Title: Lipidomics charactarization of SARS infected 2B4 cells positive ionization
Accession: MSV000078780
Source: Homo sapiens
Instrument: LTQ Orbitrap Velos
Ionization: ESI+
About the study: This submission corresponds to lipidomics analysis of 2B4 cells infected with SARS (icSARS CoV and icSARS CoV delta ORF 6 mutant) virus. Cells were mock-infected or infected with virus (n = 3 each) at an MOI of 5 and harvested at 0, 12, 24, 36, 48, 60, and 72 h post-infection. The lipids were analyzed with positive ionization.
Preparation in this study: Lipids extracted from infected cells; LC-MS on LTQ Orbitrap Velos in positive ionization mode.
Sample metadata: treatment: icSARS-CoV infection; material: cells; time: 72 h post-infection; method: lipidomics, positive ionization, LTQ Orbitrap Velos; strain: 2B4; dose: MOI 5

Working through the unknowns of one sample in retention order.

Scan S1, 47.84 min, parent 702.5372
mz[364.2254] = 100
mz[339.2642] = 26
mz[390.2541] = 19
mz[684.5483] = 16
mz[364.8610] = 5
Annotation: Tentative composition C39H77NO7P+. This scan alone may not settle the call.

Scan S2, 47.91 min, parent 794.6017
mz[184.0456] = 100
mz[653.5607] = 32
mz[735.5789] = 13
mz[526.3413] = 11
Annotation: Tentative composition C46H85NO7P+.

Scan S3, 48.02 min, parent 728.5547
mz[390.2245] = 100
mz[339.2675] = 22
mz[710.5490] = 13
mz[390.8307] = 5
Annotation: Tentative composition C41H79NO7P+.

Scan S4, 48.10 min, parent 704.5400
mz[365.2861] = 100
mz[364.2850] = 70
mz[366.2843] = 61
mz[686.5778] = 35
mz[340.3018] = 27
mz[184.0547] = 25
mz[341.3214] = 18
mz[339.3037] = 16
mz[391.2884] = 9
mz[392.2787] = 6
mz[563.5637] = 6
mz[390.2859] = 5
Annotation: Tentative composition C42H74NO7+. This scan alone may not settle the call.

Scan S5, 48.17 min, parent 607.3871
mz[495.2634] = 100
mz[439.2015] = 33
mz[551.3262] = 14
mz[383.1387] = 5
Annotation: C38H56O4P+; most likely C38H55O4P as [M+H]+. No structure assigned. Class: Organic phosphoric acids and derivatives. Estimated probability 0.88.
Peak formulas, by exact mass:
383.1387 C22H24O4P+
439.2015 C26H32O4P+ loss of C12H24
495.2634 C30H40O4P+ loss of C8H16
551.3262 C34H48O4P+ loss of C4H8
Chance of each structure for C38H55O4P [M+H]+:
CC(C)(C)c1ccc(OP(=O)(Oc2ccc(C(C)(C)C)cc2C(C)(C)C)Oc2ccc(C(C)(C)C)cc2C(C)(C)C)cc1 (in silico): 16%
(2-tert-butylphenyl) bis(2,4-ditert-butylphenyl) phosphate, CC(C)(C)c1ccc(OP(=O)(Oc2ccccc2C(C)(C)C)Oc2ccc(C(C)(C)C)cc2C(C)(C)C)c(C(C)(C)C)c1: 4%
not listed: 80%

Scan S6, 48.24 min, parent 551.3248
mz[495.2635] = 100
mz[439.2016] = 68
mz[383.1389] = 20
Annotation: C34H48O4P+; most likely C34H47O4P as [M+H]+. No structure assigned. Estimated probability 0.75.
Peak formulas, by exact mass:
383.1389 C22H24O4P+ loss of C12H24
439.2016 C26H32O4P+ loss of C8H16
495.2635 C30H40O4P+ loss of C4H8
Chance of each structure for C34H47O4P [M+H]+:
bis(2,4-ditert-butylphenyl) phenyl phosphate, CC(C)(C)c1ccc(OP(=O)(Oc2ccccc2)Oc2ccc(C(C)(C)C)cc2C(C)(C)C)c(C(C)(C)C)c1: 14%
CC(C)(C)c1ccc(OP(=O)(Oc2ccc(C(C)(C)C)cc2)Oc2ccc(C(C)(C)C)cc2C(C)(C)C)cc1 (in silico): 3%
not listed: 83%

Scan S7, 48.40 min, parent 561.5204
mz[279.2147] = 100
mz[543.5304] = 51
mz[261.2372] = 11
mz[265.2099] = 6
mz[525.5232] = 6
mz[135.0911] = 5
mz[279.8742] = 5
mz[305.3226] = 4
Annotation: Tentative composition C37H69O3+. This scan alone may not settle the call. Much of the strong signal is not assigned to this ion.

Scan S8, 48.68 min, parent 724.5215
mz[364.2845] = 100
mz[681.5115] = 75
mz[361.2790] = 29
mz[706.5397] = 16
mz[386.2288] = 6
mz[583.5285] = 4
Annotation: Tentative composition C41H75NO7P+. This scan alone may not settle the call.

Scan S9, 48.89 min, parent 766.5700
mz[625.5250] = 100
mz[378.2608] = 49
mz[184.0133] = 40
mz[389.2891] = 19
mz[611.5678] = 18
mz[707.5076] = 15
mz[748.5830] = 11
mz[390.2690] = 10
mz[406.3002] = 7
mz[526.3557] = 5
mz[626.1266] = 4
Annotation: Tentative composition C44H81NO7P+. This scan alone may not settle the call.

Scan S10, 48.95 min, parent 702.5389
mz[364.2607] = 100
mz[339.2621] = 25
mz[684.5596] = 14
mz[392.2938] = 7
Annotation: The ion is C39H77NO7P+. Class: Glycerophospholipids. This scan alone may not settle the call. Estimated probability 0.97.

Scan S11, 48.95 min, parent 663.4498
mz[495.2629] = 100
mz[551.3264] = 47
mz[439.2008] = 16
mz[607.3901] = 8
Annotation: Likely Tris(2,4-di-tert-butylphenyl)phosphate, CC(C)(C)c1ccc(OP(=O)(Oc2ccc(C(C)(C)C)cc2C(C)(C)C)Oc2ccc(C(C)(C)C)cc2C(C)(C)C)c(C(C)(C)C)c1 or a close isomer (C42H63O4P, [M+H]+). Class: Organic phosphoric acids and derivatives. Estimated probability 0.75.
Peak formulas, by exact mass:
439.2008 C26H32O4P+
495.2629 C30H40O4P+ loss of C12H24
551.3264 C34H48O4P+ loss of C8H16
607.3901 C38H56O4P+ loss of C4H8
Chance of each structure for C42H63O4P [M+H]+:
Tris(2,4-di-tert-butylphenyl)phosphate, CC(C)(C)c1ccc(OP(=O)(Oc2ccc(C(C)(C)C)cc2C(C)(C)C)Oc2ccc(C(C)(C)C)cc2C(C)(C)C)c(C(C)(C)C)c1: 40%
tris(3,5-ditert-butylphenyl) phosphate, CC(C)(C)c1cc(OP(=O)(Oc2cc(C(C)(C)C)cc(C(C)(C)C)c2)Oc2cc(C(C)(C)C)cc(C(C)(C)C)c2)cc(C(C)(C)C)c1: 4%
not listed: 56%

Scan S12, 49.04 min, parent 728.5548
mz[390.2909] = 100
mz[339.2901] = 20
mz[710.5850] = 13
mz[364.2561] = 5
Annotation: Likely the lipid PE O-36:3 (C41H78NO7P, [M+H]+). Estimated probability 0.83.
Peak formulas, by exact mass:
339.2901 C24H37N+•

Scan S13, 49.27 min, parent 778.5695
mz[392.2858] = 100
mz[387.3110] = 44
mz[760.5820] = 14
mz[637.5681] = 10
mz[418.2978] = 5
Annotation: Tentative composition C45H81NO7P+. This scan alone may not settle the call.

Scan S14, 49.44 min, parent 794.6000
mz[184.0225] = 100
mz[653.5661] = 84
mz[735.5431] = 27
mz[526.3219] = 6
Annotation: Tentative composition C46H85NO7P+. This scan alone may not settle the call.

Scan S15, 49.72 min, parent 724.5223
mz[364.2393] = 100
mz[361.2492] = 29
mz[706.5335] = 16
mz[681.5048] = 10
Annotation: Tentative composition C41H75NO7P+. Class: Glycerophospholipids. This scan alone may not settle the call. Estimated probability 0.80.
